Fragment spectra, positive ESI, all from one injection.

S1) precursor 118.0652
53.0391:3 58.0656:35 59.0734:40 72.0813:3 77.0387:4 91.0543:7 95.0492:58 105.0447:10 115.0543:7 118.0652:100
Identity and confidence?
Composition C8H8N+; not identified further. Observed at 205 s.

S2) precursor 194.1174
56.9653:3 58.0656:15[C3H8N+] 76.0396:4[C2H6NO2+] 89.0598:5 91.0543:8[C7H7+] 93.0699:3[C7H9+] 105.0336:38[C7H5O+ (loss of C4H11NO)] 105.0699:2[C8H9+ (loss of C3H7NO2)] 107.0493:4[C7H7O+ (loss of C4H9NO)] 109.9587:2 111.9682:3 117.0696:3[C9H9+ (loss of C2H7NO2)] 119.0492:12[C8H7O+ (loss of C3H9NO)] 125.0598:3[C7H9O2+ (loss of C4H7N)] 133.0647:8[C9H9O+ (loss of C2H7NO)] 133.1011:3[C10H13+ (loss of CH3NO2)] 135.0441:55[C8H7O2+ (loss of C3H9N)] 135.1168:3[C10H15+ (loss of CHNO2)] 145.0283:4 145.1015:4 149.0598:4[C9H9O2+ (loss of C2H7N)] 153.0544:7 177.0543:10 194.1176:100[C11H16NO2+ (precursor)]
What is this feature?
Ion formula probably C11H16NO2+. Estimated probability 0.57. Observed at 204 s.

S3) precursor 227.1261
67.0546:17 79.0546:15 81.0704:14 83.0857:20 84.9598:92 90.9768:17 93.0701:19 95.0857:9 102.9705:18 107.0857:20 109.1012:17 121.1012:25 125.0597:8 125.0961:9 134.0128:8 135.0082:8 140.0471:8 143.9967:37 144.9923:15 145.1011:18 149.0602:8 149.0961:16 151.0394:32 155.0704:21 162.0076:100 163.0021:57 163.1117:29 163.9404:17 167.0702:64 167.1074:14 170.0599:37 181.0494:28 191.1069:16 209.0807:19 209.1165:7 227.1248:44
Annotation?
Ion formula probably C10H20NaO4+. The call may need more than this one scan. Much of the strong signal is not assigned to this ion. Observed at 204 s.

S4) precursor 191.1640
56.9653:4 57.0704:23[C4H9+] 59.0496:100[C3H7O+] 72.0811:4 73.0650:3 101.0597:3 105.0336:21 105.9628:11 116.9663:7 128.0193:7 128.1068:13 130.0653:5 131.0859:6 133.0645:5 139.9821:8 140.0299:4 145.1014:4 146.0600:24 150.0071:8 150.0549:5 167.9772:17 173.0238:6 173.0968:3
Annotation?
C10H23O3+; most likely C10H22O3 as [M+H]+. No structure assigned. Class: Organooxygen compounds. Estimated probability 0.88. Observed at 205 s.

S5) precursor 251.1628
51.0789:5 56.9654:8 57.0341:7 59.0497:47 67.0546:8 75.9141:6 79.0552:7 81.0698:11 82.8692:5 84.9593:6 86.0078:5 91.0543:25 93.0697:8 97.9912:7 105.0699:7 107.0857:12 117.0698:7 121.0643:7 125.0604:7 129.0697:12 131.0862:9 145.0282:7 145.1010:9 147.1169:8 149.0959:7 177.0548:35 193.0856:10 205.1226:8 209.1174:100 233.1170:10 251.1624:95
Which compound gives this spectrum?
Fragments with one fitting formula: 147.1169 C11H15+, 145.1010 C11H13+, 117.0698 C9H9+, 107.0857 C8H11+, 105.0699 C8H9+, 93.0697 C7H9+, 91.0543 C7H7+, 81.0698 C6H9+, 67.0546 C5H7+, 59.0497 C3H7O+, 57.0341 C3H5O+. No formula scored well. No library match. Observed at 209 s.

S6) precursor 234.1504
55.0547:4[C4H7+] 57.0704:7[C4H9+] 69.0406:4 77.0767:5 81.0700:6[C6H9+] 84.9598:28 88.0214:6 91.0542:10[C7H7+] 95.9008:7 104.0706:14[C4H10NO2+] 105.0335:12[C7H5O+] 117.0701:36[C9H9+] 119.0857:9[C9H11+] 129.0697:27[C10H9+] 131.0855:7[C10H11+] 133.0652:13[C9H9O+] 134.0967:63[C9H12N+] 138.1131:6 145.1011:95[C11H13+ (loss of C3H7NO2)] 153.0919:6[C9H13O2+ (loss of C5H7N)] 157.1023:6 169.9884:6 170.9574:6 173.0958:6[C12H13O+ (loss of C2H7NO)] 175.1114:6[C12H15O+ (loss of C2H5NO)] 176.1066:27[C11H14NO+ (loss of C3H6O)] 189.0432:7 193.9298:10 210.9505:41 211.9412:9 228.9603:10 234.1496:100[C14H20NO2+ (precursor)]
Which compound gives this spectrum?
Ion formula probably C14H20NO2+. Estimated probability 0.89. Observed at 208 s.

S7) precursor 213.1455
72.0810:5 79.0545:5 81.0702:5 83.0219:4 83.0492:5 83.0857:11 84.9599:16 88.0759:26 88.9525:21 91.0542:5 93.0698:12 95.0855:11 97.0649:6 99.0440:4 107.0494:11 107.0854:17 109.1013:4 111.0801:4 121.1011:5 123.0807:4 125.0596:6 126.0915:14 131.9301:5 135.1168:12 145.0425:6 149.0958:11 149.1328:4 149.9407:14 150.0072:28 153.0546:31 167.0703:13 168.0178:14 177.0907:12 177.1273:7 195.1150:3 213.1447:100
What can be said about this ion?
Ion formula probably C10H22NaO3+. Another ion of the same compound would help confirm this. Much of the strong signal is not assigned to this ion. Observed at 208 s.

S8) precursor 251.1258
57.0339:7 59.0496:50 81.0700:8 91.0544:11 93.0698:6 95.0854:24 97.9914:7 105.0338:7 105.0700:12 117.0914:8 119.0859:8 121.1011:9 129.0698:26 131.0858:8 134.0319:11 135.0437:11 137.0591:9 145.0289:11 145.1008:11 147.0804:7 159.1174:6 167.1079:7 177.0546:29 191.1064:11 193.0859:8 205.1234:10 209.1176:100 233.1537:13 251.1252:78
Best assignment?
Fragments with one fitting formula: 145.1008 C11H13+, 129.0698 C10H9+, 121.1011 C9H13+, 117.0914 C6H13O2+, 95.0854 C7H11+, 93.0698 C7H9+, 81.0700 C6H9+, 59.0496 C3H7O+, 57.0339 C3H5O+. No formula scored well. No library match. Observed at 204 s.

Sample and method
Acquired on: Q Exactive
Study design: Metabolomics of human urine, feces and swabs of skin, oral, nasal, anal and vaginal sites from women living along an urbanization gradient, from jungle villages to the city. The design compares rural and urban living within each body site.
Run type: blank
Method: C18 positive ESI, Q Exactive
Project: Amerindians UrbanizationGradient
Keywords: feces, urine, skin, urban
Repository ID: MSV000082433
